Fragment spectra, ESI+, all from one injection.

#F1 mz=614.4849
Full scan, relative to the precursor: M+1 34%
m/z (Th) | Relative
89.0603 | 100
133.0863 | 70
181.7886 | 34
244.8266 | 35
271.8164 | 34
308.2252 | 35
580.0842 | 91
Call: Best ion formula, uncertain: C31H68NO10+. Much of the strong signal is not assigned to this ion. Observed at 22.6 min. Energy setting: 25.

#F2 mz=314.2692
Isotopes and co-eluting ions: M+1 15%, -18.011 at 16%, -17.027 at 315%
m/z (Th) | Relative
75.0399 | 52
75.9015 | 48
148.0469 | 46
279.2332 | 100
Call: Best ion formula, uncertain: C18H36NO3+. Observed at 22.6 min. Energy setting: 25.

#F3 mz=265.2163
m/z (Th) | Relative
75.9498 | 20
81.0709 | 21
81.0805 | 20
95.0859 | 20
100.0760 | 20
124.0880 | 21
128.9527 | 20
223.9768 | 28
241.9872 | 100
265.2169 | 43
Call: By mass alone: 124.0880 C6H10N3+, 95.0859 C7H11+. The spectrum may be mixed. Observed at 22.8 min. Energy setting: 25.

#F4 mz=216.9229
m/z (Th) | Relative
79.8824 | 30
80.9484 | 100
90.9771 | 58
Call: Likely salt cluster ion: C2H2O4ClNa4+. This scan alone may not settle the call. (p = 0.95) The spectrum may be mixed. Observed at 23.0 min. Energy setting: 25.

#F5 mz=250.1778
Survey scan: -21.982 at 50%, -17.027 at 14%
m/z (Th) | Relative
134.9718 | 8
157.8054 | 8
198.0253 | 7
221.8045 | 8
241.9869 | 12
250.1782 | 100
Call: Composition C13H25NNaO2+; not identified further. This ion alone may not settle the call. Observed at 23.0 min. Energy setting: 25.

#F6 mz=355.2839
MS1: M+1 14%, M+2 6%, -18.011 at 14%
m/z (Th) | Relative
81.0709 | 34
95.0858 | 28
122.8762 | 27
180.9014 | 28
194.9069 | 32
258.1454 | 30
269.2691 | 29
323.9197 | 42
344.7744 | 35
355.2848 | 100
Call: Best ion formula, uncertain: C21H39O4+. This scan alone may not settle the call. Much of the strong signal is not assigned to this ion. Observed at 23.0 min. Energy setting: 25.

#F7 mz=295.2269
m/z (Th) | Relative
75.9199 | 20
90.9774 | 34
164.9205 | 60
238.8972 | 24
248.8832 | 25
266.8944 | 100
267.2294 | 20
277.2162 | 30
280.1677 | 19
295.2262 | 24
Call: Best ion formula, uncertain: C18H31O3+. The call may need more than this one scan. Much of the strong signal is not assigned to this ion. The spectrum may be mixed. Observed at 23.2 min. Energy setting: 25.

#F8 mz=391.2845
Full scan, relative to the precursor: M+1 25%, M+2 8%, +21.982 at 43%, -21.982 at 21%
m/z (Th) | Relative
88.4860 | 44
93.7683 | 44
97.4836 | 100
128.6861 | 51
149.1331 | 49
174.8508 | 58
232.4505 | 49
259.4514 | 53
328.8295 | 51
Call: Best ion formula, uncertain: C24H39O4+. Much of the strong signal is not assigned to this ion. Observed at 23.2 min. Energy setting: 25.

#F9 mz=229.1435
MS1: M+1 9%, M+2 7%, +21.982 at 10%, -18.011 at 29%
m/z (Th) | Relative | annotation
109.1016 | 89 | C8H13+
123.0805 | 93 | C8H11O+
137.0602 | 59 | 
141.0912 | 40 | C8H13O2+ (loss of C4H8O2)
151.0756 | 100 | C9H11O2+ (loss of C3H10O2)
169.0858 | 60 | 
187.0965 | 100 | 
Call: Likely formula C12H20O4 ([M+H]+, ion C12H21O4+). (p = 0.88). Observed at 23.4 min. Energy setting: 25.

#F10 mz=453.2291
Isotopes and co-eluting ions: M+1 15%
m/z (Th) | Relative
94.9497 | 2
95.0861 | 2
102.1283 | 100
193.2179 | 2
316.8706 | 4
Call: By mass alone: 102.1283 C6H16N+. Formula candidates: C28H29N4O2+, score 0.11. Observed at 23.9 min. Energy setting: 25.

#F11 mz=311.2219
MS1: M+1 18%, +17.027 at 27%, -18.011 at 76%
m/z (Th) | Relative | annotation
89.0596 | 80 | 
141.1273 | 100 | C9H17O+
173.1918 | 90 | C11H25O+
Call: Best ion formula, uncertain: C18H31O4+. (p = 0.77). Observed at 23.9 min. Energy setting: 25.
Candidates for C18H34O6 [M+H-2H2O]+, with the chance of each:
  Sorbitan monolaurate, CCCCCCCCCCCC(=O)OCC(O)C1OCC(O)C1O (0.10)
  not listed (0.90)

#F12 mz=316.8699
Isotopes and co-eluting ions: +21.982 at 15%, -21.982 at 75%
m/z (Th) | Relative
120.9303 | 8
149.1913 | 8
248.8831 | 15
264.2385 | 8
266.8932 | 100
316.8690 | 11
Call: Likely inorganic or metal-containing ion. (p = 0.65). Observed at 24.0 min. Energy setting: 25.

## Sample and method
Organism or sample type: Homo sapiens
MS platform: Thermo Q Exactive Orbitrap
Sample: a blank or control run
Run details: extract: methanol-chloroform lipid extraction; material: renal cancer cells; strain: RCC4; medium: DMEM with 10% fetal bovine serum; genotype: control shRNA (shNC); method: positive ion mode
Title: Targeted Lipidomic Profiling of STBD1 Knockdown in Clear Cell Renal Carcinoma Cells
